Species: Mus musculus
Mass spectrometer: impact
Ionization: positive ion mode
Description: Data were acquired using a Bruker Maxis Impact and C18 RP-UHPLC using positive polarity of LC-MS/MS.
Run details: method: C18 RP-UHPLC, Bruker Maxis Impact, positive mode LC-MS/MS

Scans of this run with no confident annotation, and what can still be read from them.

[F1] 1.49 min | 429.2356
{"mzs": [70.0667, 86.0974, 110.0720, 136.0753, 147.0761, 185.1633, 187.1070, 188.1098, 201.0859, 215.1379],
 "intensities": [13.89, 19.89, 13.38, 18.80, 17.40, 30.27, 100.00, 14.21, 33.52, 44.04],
 "assignment": ["", "C5H12N+", "C5H8N3+", "C8H10NO+", "C5H11N2O3+", "", "C8H15N2O3+", "", "", ""]}
ID: Best ion formula, uncertain: C19H33N4O7+. Another ion of the same compound would help confirm this. Confidence 0.68.

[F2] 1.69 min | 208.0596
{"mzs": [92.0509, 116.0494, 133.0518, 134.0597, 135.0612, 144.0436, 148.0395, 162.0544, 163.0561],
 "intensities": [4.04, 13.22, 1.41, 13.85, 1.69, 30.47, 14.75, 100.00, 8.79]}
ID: Losses from the precursor: CH2O2 to 162.0544, CH2O2 + H2O to 144.0436. Fragments with one fitting formula: 116.0494 C8H6N+.

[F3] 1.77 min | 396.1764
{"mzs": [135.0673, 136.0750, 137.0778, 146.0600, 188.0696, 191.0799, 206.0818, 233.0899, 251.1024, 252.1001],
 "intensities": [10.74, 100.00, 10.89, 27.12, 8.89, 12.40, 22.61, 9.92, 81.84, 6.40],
 "assignment": ["C8H9NO+•", "C8H10NO+", "", "C9H8NO+", "", "", "C11H12NO3+", "", "C12H15N2O4+", ""]}
ID: [M+H]+ of C18H25N3O7; a weak lead is Asp-Tyr-Val, CC(C)C(NC(=O)C(Cc1ccc(O)cc1)NC(=O)C(N)CC(=O)O)C(=O)O or something close to it. Confidence 0.68.
Possible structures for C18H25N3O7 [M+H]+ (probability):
- Asp-Tyr-Val, CC(C)C(NC(=O)C(Cc1ccc(O)cc1)NC(=O)C(N)CC(=O)O)C(=O)O (0.68)
- none of these (0.32)

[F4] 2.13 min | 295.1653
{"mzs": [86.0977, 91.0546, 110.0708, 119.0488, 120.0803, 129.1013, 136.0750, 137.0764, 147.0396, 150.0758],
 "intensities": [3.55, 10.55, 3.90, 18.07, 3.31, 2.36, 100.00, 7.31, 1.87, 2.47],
 "assignment": ["", "C7H7+", "", "C8H7O+", "", "", "C8H10NO+", "", "", ""]}
ID: Best ion formula, uncertain: C15H23N2O4+. A better scan would help confirm this. Confidence 0.63.

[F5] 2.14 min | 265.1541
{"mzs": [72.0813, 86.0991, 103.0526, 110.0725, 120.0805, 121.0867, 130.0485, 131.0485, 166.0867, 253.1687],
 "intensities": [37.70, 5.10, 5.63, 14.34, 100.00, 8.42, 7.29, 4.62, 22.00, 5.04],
 "assignment": ["C4H10N+", "", "", "", "", "", "", "C9H7O+", "C9H12NO2+ (loss of C5H9NO)", ""]}
ID: Ion C14H21N2O3+, likely [M+H]+ of C14H20N2O3; structure open. Confidence 0.99.
Possible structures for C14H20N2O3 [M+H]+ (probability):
- Valylphenylalanine, CC(C)C(N)C(=O)NC(Cc1ccccc1)C(=O)O (0.10)
- none of these (0.90)

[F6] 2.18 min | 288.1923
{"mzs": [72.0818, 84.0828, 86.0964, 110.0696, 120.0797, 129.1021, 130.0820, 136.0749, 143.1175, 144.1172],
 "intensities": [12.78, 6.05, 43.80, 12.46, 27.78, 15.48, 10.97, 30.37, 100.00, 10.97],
 "assignment": ["C4H10N+", "", "C5H12N+", "", "", "C6H13N2O+", "", "C8H10NO+", "C7H15N2O+", ""]}
ID: Best ion formula, uncertain: C13H26N3O4+. A better scan would help confirm this. Confidence 0.58.

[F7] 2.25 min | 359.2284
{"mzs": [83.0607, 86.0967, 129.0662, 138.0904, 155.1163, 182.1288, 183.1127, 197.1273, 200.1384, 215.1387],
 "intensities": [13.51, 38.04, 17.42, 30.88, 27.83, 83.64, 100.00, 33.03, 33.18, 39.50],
 "assignment": ["C4H7N2+", "C5H12N+", "C5H9N2O2+", "C6H10N4+•", "", "C9H16N3O+", "C9H15N2O2+", "", "", "C10H19N2O3+"]}
ID: [M+H]+ of C16H30N4O5; a weak lead is Gln-Val-Leu, CC(C)CC(NC(=O)C(NC(=O)C(N)CCC(N)=O)C(C)C)C(=O)O or something close to it. Confidence 0.51.
Possible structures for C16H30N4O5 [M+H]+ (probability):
- Gln-Val-Leu, CC(C)CC(NC(=O)C(NC(=O)C(N)CCC(N)=O)C(C)C)C(=O)O (0.37)
- Gln-Val-Ile, CCC(C)C(NC(=O)C(NC(=O)C(N)CCC(N)=O)C(C)C)C(=O)O (0.11)
- none of these (0.52)

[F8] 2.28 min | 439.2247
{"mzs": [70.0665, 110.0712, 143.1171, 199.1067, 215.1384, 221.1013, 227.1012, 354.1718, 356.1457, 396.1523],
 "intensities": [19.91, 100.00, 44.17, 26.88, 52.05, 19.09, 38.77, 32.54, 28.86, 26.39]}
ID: Fragments with one fitting formula: 110.0712 C5H8N3+.
